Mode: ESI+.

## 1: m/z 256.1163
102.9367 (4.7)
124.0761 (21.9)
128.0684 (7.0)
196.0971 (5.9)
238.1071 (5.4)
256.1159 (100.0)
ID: C10H19NNaO5+; most likely C10H19NO5 as [M+Na]+. No structure assigned. Another ion of the same compound would help confirm this. (p = 0.74). Retention time: 0.4 min.
Assigned peaks: 256.1159: C10H19NNaO5+ precursor; 196.0971: C10H14NO3+; 128.0684: C4H11NNaO2+; 124.0761: C7H10NO+

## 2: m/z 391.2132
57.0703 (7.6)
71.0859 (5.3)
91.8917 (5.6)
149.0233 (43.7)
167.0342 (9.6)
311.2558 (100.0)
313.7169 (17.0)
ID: Tentatively 2-(2-tridecoxyethoxy)ethyl hydrogen sulfate, CCCCCCCCCCCCCOCCOCCOS(=O)(=O)O or a related isomer (C17H36O6S, [M+Na]+). Another ion of the same compound would help confirm this. (p = 0.59). Retention time: 5.4 min.
Assigned peaks: 311.2558: C17H36NaO3+; 71.0859: C5H11+; 57.0703: C4H9+

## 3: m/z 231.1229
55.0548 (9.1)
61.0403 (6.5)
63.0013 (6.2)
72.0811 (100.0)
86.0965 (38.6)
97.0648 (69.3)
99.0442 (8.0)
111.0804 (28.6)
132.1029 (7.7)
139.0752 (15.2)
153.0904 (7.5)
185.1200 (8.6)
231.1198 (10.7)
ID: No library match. No formula scored well. Fragments with one fitting formula: 111.0804 C7H11O+, 99.0442 C5H7O2+, 97.0648 C6H9O+, 86.0965 C5H12N+, 72.0811 C4H10N+. Possible markers: 86.0965 (leucine or isoleucine immonium). Retention time: 0.9 min.

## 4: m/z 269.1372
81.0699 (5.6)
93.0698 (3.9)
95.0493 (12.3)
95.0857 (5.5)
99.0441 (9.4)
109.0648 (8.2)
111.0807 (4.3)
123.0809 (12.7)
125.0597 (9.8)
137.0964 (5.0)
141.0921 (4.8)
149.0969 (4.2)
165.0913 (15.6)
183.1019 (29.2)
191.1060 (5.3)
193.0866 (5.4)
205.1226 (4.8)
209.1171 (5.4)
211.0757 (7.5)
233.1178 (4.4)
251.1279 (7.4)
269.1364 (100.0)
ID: Best ion formula, uncertain: C12H22NaO5+. Another ion of the same compound would help confirm this. (p = 0.85). Retention time: 2.2 min.
Assigned peaks: 269.1364: C12H22NaO5+ precursor; 209.1171: C12H17O3+; 191.1060: C12H15O2+; 183.1019: C10H15O3+; 165.0913: C10H13O2+; 149.0969: C10H13O+; 137.0964: C9H13O+; 125.0597: C7H9O2+; 123.0809: C8H11O+; 111.0807: C7H11O+; 109.0648: C7H9O+; 99.0441: C5H7O2+; 95.0857: C7H11+; 95.0493: C6H7O+; 93.0698: C7H9+; 81.0699: C6H9+

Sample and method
Sample origin: Homo sapiens
Mass spectrometer: Q Exactive
Material: skin swab
Data set: Pharm vs Control Skin study
